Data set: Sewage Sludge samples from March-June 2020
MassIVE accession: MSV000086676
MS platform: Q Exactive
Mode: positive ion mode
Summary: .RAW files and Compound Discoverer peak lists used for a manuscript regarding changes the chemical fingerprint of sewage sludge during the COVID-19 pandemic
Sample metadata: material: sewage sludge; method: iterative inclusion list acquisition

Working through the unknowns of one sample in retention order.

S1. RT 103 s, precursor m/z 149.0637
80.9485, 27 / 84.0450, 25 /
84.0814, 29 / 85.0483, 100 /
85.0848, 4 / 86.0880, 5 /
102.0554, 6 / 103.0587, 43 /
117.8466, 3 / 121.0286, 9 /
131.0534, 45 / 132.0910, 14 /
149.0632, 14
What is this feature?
The ion is C5H10NO4+. What was isolated is the M+1 isotope of that ion.

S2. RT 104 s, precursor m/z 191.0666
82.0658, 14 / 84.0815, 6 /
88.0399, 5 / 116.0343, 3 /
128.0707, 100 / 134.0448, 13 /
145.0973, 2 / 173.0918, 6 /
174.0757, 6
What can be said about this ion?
C6H11N2O5+; most likely C6H10N2O5 as [M+H]+. No structure assigned.

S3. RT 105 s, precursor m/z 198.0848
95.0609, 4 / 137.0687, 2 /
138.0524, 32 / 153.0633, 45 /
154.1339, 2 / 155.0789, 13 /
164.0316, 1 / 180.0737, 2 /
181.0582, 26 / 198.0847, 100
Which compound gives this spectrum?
[M+Na]+ of C6H13N3O3, probably Citrulline, NC(=O)NCCCC(N)C(=O)O. Class: Carboxylic acids and derivatives.
Ranked candidates for C6H13N3O3 [M+Na]+: Citrulline, NC(=O)NCCCC(N)C(=O)O: 0.89; none of these: 0.11
Assigned peaks: 95.0609 = C5H7N2+ (loss of CH6NNaO3); 138.0524 = C5H9NNaO2+ (loss of CH4N2O); 153.0633 = C5H10N2NaO2+ (loss of CH3NO); 155.0789 = C5H12N2NaO2+ (loss of HNCO); 181.0582 = C6H10N2NaO3+ (loss of NH3); 198.0847 = C6H13N3NaO3+ (precursor)

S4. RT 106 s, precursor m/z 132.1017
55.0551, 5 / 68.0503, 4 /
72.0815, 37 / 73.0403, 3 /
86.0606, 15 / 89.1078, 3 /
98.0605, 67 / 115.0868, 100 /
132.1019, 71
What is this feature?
C6H14NO2+; most likely C6H13NO2 as [M+H]+. No structure assigned.
Assigned peaks: 55.0551 = C4H7+ (loss of C2H7NO2); 72.0815 = C4H10N+ (loss of C2H4O2); 86.0606 = C4H8NO+ (loss of C2H6O); 98.0605 = C5H8NO+ (loss of CH6O); 132.1019 = C6H14NO2+ (precursor)

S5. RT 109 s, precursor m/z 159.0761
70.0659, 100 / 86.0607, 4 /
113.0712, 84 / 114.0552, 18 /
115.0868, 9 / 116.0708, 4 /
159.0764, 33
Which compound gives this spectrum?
C6H11N2O3+; most likely C6H10N2O3 as [M+H]+. No structure assigned. Class: Carboxylic acids and derivatives.
Ranked candidates for C6H10N2O3 [M+H]+: NC(CCCN=C=O)C(=O)O (in silico): 0.09; 2-oxo-1,3-diazepane-4-carboxylic acid, O=C1NCCCC(C(=O)O)N1: 0.07; none of these: 0.84
Assigned peaks: 70.0659 = C4H8N+ (loss of C2H3NO3); 113.0712 = C5H9N2O+ (loss of CH2O2); 114.0552 = C5H8NO2+ (loss of CH3NO); 115.0868 = C5H11N2O+ (loss of CO2); 116.0708 = C5H10NO2+ (loss of HNCO); 159.0764 = C6H11N2O3+ (precursor)

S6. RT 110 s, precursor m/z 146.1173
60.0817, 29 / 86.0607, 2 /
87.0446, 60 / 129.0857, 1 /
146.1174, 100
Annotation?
[M]+ of C7H16NO2; best candidate, uncertain: Deoxycarnitine, C[N+](C)(C)CCCC(=O)O.
Ranked candidates for C7H16NO2 [M]+: Deoxycarnitine, C[N+](C)(C)CCCC(=O)O: 0.62; Acetylcholine, CC(=O)OCC[N+](C)(C)C: 0.10; none of these: 0.28
Assigned peaks: 60.0817 = C3H10N+ (loss of C4H6O2); 87.0446 = C4H7O2+ (loss of C3H9N); 146.1174 = C7H16NO2+ (precursor)

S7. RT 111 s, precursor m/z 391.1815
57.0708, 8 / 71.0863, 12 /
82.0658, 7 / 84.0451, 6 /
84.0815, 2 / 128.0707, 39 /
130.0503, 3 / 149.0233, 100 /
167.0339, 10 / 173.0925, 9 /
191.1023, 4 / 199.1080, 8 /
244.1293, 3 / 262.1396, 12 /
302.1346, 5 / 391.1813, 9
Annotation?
Mass differences fit C5H7NO3 to 262.1396. Fragments with one fitting formula: 173.0925 C7H13N2O3+, 149.0233 C8H5O3+, 128.0707 C6H10NO2+, 84.0451 C4H6NO+, 82.0658 C5H8N+. Tentative formulas, best first: C17H32N2O4PS+ (score 0.12, explains 86%).

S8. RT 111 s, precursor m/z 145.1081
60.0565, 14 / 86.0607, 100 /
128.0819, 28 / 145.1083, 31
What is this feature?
[M+H]+ of C5H12N4O, probably 4-guanidinobutanamide, NC(=O)CCCN=C(N)N. Class: Carboxylic acids and derivatives.
Ranked candidates for C5H12N4O [M+H]+: 4-guanidinobutanamide, NC(=O)CCCN=C(N)N: 0.85; 4-(hydrazinylmethylideneamino)butanamide, NN=CNCCCC(N)=O: 0.04; none of these: 0.11
Assigned peaks: 86.0607 = C4H8NO+ (*CCCC(N)=O); 128.0819 = C5H10N3O+ (loss of NH3); 145.1083 = C5H13N4O+ (precursor)

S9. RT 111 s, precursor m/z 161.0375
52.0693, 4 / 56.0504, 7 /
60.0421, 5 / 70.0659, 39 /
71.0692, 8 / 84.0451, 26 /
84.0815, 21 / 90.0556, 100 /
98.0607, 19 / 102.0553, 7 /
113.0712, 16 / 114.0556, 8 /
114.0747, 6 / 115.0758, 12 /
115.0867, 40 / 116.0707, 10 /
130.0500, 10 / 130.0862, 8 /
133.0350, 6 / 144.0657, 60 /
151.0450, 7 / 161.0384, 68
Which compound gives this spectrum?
Fragments with one fitting formula: 114.0556 C5H8NO2+, 113.0712 C5H9N2O+, 102.0553 C4H8NO2+, 98.0607 C5H8NO+, 84.0451 C4H6NO+.

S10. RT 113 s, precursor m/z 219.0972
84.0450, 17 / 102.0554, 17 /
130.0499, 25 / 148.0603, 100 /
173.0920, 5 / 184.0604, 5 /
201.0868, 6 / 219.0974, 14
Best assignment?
Likely Alanine glutamate, CC(N)C(=O)NC(CCC(=O)O)C(=O)O or a close isomer (C8H14N2O5, [M+H]+). Class: Carboxylic acids and derivatives.
Ranked candidates for C8H14N2O5 [M+H]+: Alanine glutamate, CC(N)C(=O)NC(CCC(=O)O)C(=O)O: 0.82; none of these: 0.18
Assigned peaks: 84.0450 = C4H6NO+ (loss of C4H9NO4); 102.0554 = C4H8NO2+ (loss of C4H7NO3); 130.0499 = C5H8NO3+ (loss of C3H7NO2); 148.0603 = C5H10NO4+ (loss of C3H5NO); 173.0920 = C7H13N2O3+ (loss of CH2O2); 184.0604 = C8H10NO4+ (loss of H2O + NH3); 201.0868 = C8H13N2O4+ (loss of H2O); 219.0974 = C8H15N2O5+ (precursor)

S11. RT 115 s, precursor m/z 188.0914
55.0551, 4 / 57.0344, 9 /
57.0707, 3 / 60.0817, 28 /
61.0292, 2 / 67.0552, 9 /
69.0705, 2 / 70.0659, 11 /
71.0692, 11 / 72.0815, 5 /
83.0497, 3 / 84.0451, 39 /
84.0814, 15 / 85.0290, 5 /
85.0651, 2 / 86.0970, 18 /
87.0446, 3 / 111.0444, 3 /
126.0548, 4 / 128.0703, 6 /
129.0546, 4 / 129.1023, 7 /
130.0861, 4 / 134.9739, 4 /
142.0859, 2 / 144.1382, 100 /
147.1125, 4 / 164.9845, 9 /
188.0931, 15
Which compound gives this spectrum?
Tentative composition C8H14NO4+.

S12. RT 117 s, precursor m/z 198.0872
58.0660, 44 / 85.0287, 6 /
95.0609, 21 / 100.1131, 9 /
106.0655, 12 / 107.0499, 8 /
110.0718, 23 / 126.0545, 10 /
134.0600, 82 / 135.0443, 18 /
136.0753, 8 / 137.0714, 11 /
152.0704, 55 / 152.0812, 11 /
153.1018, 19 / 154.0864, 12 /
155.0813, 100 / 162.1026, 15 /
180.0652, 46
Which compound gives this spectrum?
C8H12N3O3+; most likely C8H11N3O3 as [M+H]+. No structure assigned.

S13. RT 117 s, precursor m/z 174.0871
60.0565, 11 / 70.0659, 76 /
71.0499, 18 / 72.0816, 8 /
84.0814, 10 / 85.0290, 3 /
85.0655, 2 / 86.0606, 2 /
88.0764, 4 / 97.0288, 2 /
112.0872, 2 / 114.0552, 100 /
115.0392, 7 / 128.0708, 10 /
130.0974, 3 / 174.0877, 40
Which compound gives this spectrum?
[M+H]+ of C6H11N3O3; best candidate, uncertain: 2-oxoarginine, N=C(N)NCCCC(=O)C(=O)O. Class: Carboxylic acids and derivatives.
Ranked candidates for C6H11N3O3 [M+H]+: 2-oxoarginine, N=C(N)NCCCC(=O)C(=O)O: 0.69; none of these: 0.31
Assigned peaks: 70.0659 = C4H8N+ (loss of C2H4N2O3); 71.0499 = C4H7O+ (loss of C2H5N3O2); 72.0816 = C4H10N+ (loss of C2H2N2O3); 84.0814 = C5H10N+ (loss of CH2N2O3); 114.0552 = C5H8NO2+ (loss of CH4N2O); 115.0392 = C5H7O3+ (loss of CH5N3); 174.0877 = C6H12N3O3+ (precursor)

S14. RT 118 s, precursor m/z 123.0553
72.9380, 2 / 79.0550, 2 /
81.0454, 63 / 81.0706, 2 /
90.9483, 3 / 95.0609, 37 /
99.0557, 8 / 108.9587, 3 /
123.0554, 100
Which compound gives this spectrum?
[M+H-H2O]+ of C6H8N2O2, probably imidazole propionate, O=C(O)CCc1c[nH]cn1. Class: Azoles.
Ranked candidates for C6H8N2O2 [M+H-H2O]+: imidazole propionate, O=C(O)CCc1c[nH]cn1: 0.81; none of these: 0.19
Assigned peaks: 81.0454 = C4H5N2+ (loss of C2H2O); 95.0609 = C5H7N2+ (loss of CO); 123.0554 = C6H7N2O+ (precursor)

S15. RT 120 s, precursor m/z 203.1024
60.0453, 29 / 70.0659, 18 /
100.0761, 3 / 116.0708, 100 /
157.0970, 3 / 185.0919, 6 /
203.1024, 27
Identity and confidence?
Likely Ser-Pro, NC(CO)C(=O)N1CCCC1C(=O)O or a close isomer (C8H14N2O4, [M+H]+). Class: Carboxylic acids and derivatives.
Ranked candidates for C8H14N2O4 [M+H]+: Ser-Pro, NC(CO)C(=O)N1CCCC1C(=O)O: 0.71; none of these: 0.29
Assigned peaks: 60.0453 = C2H6NO+ (loss of C6H9NO3); 70.0659 = C4H8N+ (loss of C4H7NO4); 116.0708 = C5H10NO2+ (loss of C3H5NO2); 185.0919 = C8H13N2O3+ (loss of H2O); 203.1024 = C8H15N2O4+ (precursor)

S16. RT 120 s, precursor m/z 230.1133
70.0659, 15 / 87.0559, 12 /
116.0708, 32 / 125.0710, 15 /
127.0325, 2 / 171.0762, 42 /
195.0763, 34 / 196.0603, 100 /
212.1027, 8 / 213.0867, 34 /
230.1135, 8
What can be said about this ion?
The ion is C9H16N3O4+. Class: Carboxylic acids and derivatives.
Assigned peaks: 70.0659 = C4H8N+ (loss of C5H8N2O4); 87.0559 = C3H7N2O+ (loss of C6H9NO3); 116.0708 = C5H10NO2+ (loss of C4H6N2O2); 125.0710 = C6H9N2O+ (loss of C3H7NO3); 171.0762 = C7H11N2O3+ (loss of C2H5NO); 195.0763 = C9H11N2O3+ (loss of H2O + NH3); 212.1027 = C9H14N3O3+ (loss of H2O); 213.0867 = C9H13N2O4+ (loss of NH3); 230.1135 = C9H16N3O4+ (precursor)
